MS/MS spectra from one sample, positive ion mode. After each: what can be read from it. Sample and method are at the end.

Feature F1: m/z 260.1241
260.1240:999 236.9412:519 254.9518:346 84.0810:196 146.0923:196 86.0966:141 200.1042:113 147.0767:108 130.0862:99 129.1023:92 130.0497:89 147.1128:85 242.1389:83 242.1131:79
Ion C10H18N3O5+, likely [M+H]+ of C10H17N3O5; structure open. RT 0.3 min.
Peak formulas, by exact mass: 84.0810: C5H10N+ loss of C5H8N2O5; 86.0966: C5H12N+ loss of C5H6N2O5; 129.1023: C6H13N2O+ loss of C4H5NO4; 130.0497: C5H8NO3+ loss of C5H10N2O2; 130.0862: C6H12NO2+ loss of C4H6N2O3; 146.0923: C5H12N3O2+ loss of C5H6O3; 147.0767: C5H11N2O3+ loss of C5H7NO2; 147.1128: C6H15N2O2+ loss of C4H3NO3; 242.1131: C10H16N3O4+ loss of H2O; 260.1240: C10H18N3O5+ precursor

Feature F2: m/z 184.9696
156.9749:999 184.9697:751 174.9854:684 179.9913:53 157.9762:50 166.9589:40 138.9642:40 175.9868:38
Reads as inorganic or metal-containing ion. A better scan would help confirm this. RT 0.3 min.

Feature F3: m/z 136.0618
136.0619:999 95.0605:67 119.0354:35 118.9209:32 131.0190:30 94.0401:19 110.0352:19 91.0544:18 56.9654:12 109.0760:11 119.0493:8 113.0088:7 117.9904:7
Ion formula C5H6N5+; adduct and structure open. RT 0.3 min.

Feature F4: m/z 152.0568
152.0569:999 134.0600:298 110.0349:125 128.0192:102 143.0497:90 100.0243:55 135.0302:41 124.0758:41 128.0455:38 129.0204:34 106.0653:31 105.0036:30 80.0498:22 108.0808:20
Ion formula C5H6N5O+; adduct and structure open. RT 0.3 min.

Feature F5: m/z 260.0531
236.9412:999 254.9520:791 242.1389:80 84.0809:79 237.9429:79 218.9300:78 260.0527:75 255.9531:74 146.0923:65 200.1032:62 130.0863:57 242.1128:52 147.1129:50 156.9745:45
Tentative composition C8H15KNO6+. This ion alone may not settle the call. Much of the strong signal is not assigned to this ion. RT 0.3 min.

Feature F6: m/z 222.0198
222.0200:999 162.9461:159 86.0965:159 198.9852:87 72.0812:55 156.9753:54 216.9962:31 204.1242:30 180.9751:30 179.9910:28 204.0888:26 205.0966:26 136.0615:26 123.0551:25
Losses from the precursor: C3H9N to 162.9461. Formula: undetermined. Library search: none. RT 0.3 min.

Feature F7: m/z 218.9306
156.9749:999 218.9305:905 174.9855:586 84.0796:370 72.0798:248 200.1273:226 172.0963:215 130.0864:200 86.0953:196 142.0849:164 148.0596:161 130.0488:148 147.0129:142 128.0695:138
Formula: undetermined. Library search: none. RT 0.3 min.

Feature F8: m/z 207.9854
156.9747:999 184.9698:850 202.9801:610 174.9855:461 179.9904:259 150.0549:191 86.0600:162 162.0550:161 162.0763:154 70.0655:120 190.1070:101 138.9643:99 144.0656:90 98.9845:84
Reads as inorganic or metal-containing ion. A better scan would help confirm this. RT 0.3 min.

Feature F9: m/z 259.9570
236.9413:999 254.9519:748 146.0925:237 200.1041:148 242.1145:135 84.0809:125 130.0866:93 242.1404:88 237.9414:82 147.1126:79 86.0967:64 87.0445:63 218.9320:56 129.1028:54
Formula: undetermined. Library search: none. RT 0.3 min.

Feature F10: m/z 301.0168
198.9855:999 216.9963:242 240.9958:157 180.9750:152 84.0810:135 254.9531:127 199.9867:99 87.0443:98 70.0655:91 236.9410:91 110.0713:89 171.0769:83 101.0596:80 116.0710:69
Losses from the precursor: C2H4O2 to 240.9958. Low-mass fragments fit 87.0443 C4H7O2+, 84.0810 C5H10N+, 70.0655 C4H8N+. Formula: undetermined. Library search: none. RT 0.3 min.

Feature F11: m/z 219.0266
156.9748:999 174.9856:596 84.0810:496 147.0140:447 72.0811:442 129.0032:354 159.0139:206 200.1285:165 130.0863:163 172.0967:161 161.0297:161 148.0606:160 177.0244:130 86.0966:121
Formula: undetermined. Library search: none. RT 0.3 min.

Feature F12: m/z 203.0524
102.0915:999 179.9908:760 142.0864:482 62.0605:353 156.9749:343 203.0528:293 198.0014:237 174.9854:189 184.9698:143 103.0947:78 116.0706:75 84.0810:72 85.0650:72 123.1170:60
Tentative composition C6H12NaO6+. A better scan would help confirm this. Much of the strong signal is not assigned to this ion. RT 0.3 min.

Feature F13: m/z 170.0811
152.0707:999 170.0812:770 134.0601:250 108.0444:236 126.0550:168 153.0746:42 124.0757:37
[M+H]+ of C8H11NO3, probably pyridoxine, Cc1ncc(CO)c(CO)c1O. RT 0.3 min.
Peak formulas, by exact mass: 108.0444: C6H6NO+ loss of C2H6O2; 126.0550: C6H8NO2+ loss of C2H4O; 134.0601: C8H8NO+ loss of 2 H2O; 152.0707: C8H10NO2+ loss of H2O; 170.0812: C8H12NO3+ precursor
Ranked candidates for C8H11NO3 [M+H]+: 0.80 pyridoxine, Cc1ncc(CO)c(CO)c1O; 0.20 something else

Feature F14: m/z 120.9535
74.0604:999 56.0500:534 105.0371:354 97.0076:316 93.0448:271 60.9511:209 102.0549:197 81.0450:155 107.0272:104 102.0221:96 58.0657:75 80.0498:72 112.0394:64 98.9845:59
Formula: undetermined. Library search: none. RT 0.3 min.

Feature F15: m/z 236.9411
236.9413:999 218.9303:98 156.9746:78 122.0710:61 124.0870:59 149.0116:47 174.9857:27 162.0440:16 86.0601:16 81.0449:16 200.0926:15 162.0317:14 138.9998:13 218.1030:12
Reads as inorganic or metal-containing ion. A better scan would help confirm this. RT 0.3 min.

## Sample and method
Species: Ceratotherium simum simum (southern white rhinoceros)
Instrument: Q Exactive
Sex: female
Health: healthy
Extract: methanol-water (1:1)
Setting: zoo
Latitude and longitude as deposited: 32.88 N, 117.23 W
Material: feces
Method: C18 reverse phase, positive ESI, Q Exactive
Title: SD Zoo - Rhino fecal samples 2019
Accession: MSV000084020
